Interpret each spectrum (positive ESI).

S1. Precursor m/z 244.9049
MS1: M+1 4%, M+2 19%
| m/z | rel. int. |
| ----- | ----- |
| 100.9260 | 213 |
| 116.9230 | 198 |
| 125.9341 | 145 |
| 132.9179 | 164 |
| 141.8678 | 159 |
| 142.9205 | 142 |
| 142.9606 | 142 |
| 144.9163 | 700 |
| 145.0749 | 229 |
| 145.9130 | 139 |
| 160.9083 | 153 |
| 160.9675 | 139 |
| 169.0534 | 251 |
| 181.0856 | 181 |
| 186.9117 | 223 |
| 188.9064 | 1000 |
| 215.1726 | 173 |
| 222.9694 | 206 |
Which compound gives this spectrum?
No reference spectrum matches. Formula: undetermined. Elutes at 1.6 min. CE 15.

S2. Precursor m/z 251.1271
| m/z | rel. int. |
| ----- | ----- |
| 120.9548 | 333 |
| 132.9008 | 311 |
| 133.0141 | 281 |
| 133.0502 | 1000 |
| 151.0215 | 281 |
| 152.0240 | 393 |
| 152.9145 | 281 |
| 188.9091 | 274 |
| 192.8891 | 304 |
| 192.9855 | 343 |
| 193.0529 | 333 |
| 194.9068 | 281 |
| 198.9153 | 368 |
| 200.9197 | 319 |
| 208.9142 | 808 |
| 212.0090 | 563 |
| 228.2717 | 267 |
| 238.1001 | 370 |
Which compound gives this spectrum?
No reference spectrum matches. Formula: undetermined. The spectrum may be mixed. Elutes at 2.2 min. CE 15.

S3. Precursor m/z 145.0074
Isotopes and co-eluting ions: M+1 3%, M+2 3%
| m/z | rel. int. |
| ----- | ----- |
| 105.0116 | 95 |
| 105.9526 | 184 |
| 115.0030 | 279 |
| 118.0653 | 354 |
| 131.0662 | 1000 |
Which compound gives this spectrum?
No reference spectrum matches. Formula: undetermined. Elutes at 1.8 min. CE 15.

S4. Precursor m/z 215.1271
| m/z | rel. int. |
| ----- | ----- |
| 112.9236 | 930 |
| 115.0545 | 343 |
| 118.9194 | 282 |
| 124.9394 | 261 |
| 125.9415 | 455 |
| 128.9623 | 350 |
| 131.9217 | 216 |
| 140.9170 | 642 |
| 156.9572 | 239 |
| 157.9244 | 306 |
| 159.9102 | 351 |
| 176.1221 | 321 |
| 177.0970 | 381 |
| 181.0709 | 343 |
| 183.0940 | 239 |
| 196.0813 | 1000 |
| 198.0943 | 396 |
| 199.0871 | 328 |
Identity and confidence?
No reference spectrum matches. Formula: undetermined. The spectrum may be mixed. Elutes at 1.6 min. CE 15.

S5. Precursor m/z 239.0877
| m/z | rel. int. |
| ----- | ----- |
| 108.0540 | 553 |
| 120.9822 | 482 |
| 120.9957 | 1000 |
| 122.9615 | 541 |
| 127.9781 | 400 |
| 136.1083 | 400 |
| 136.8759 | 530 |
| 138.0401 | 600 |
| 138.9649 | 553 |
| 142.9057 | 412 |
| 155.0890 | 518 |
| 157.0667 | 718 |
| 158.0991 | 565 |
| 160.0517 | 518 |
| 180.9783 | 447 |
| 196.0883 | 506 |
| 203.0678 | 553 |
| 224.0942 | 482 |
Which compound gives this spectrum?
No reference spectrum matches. Formula: undetermined. Precursor loses 2 H2O to 203.0678. The spectrum may be mixed. Elutes at 1.6 min. CE 15.

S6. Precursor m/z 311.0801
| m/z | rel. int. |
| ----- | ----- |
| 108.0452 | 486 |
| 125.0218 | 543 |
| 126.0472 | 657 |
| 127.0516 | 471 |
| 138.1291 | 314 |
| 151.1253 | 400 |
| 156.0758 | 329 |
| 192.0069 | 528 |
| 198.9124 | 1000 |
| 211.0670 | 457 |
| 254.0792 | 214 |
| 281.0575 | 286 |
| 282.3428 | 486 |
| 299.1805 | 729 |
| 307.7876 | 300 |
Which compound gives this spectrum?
Ion formula probably C12H15N4O4S+. The call may need more than this one scan. Elutes at 1.5 min. CE 15.

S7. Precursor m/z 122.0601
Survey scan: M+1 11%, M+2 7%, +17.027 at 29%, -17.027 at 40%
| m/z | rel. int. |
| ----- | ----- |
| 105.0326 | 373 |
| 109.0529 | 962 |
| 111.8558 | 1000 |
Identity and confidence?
Ion formula probably C7H8NO+. Elutes at 2.4 min. CE 15.
Peaks: 109.0529 C6H7NO+•; 105.0326 C7H5O+ loss of NH3
Ranked candidates for C7H7NO [M+H]+: 2-(methylideneamino)phenol, C=Nc1ccccc1O: 9%; Benzamide, NC(=O)c1ccccc1: 5%; other: 86%

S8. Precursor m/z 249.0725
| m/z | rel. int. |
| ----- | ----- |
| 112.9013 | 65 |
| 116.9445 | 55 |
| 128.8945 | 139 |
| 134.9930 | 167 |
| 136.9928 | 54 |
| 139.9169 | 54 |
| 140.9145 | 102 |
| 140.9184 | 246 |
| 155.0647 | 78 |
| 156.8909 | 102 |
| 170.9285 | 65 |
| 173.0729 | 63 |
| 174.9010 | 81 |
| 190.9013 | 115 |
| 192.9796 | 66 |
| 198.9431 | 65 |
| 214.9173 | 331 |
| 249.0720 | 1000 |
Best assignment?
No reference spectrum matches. Formula: undetermined. Elutes at 1.6 min. CE 15.

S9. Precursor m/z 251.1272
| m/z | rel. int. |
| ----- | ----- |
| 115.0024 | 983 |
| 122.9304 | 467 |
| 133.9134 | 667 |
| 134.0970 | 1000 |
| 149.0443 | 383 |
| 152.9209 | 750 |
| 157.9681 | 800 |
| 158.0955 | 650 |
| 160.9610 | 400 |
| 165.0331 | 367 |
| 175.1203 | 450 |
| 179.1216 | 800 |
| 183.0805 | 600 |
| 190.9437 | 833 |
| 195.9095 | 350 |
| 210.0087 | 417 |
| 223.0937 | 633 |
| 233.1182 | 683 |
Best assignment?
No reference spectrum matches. Formula: undetermined. Precursor loses H2O to 233.1182. The spectrum may be mixed. Elutes at 2.7 min. CE 15.

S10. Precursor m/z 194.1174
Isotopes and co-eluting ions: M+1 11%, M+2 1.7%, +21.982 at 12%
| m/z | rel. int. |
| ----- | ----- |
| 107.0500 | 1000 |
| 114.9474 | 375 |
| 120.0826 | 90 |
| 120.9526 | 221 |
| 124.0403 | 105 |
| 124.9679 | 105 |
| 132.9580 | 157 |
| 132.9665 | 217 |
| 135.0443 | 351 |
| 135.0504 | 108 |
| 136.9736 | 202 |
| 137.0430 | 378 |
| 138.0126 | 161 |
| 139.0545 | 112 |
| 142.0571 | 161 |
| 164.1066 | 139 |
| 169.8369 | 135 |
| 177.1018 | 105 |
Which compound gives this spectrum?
Ion formula probably C11H16NO2+. Some main peaks are unassigned, so the spectrum may be mixed. Elutes at 2.6 min. CE 15.

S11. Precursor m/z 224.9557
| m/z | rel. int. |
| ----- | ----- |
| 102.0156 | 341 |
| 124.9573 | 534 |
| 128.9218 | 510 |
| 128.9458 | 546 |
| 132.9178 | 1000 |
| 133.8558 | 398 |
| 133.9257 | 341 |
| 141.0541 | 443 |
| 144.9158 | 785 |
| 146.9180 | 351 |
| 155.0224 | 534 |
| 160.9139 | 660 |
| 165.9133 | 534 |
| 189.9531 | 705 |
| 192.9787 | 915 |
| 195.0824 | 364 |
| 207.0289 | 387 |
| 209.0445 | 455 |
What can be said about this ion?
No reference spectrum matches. Formula: undetermined. The spectrum may be mixed. Elutes at 1.8 min. CE 15.

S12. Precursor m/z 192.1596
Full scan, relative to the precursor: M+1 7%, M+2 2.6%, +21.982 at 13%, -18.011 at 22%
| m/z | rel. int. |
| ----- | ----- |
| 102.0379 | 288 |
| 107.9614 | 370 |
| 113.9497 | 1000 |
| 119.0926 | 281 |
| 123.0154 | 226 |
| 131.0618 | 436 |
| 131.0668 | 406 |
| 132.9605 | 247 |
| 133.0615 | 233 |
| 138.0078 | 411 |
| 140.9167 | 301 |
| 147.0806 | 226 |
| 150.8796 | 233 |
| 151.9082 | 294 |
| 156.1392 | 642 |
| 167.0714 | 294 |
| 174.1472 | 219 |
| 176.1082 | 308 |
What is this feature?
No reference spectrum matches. Formula: undetermined. Precursor loses 2 H2O to 156.1392. Elutes at 1.5 min. CE 15.

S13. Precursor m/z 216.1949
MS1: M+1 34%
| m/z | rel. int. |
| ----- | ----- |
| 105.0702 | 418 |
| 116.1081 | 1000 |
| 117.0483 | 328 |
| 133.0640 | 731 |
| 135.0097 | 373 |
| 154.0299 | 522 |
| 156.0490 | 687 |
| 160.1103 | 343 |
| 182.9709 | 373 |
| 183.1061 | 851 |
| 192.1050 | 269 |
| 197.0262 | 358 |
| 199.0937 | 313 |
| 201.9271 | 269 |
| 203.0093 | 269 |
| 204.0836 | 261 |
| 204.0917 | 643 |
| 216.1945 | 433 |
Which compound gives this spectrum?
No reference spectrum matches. Formula: undetermined. Elutes at 3.7 min. CE 15.

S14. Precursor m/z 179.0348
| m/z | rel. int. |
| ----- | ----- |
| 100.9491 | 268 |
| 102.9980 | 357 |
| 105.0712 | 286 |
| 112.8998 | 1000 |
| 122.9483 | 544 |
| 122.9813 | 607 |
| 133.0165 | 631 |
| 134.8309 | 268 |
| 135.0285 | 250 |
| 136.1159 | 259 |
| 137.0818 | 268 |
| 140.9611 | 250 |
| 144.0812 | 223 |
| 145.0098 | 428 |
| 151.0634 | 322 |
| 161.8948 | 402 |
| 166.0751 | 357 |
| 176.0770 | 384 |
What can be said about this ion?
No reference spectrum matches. Formula: undetermined. The spectrum may be mixed. Elutes at 2.0 min. CE 15.

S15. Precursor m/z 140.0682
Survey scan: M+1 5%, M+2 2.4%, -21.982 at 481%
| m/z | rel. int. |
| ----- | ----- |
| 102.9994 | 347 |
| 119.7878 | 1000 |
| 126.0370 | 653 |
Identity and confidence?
Ion formula probably C5H11NNaO2+. Another ion of the same compound would help confirm this. Some main peaks are unassigned, so the spectrum may be mixed. Elutes at 2.6 min. CE 15.

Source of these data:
Mass spectrometer: Waters SYNAPT G2-S
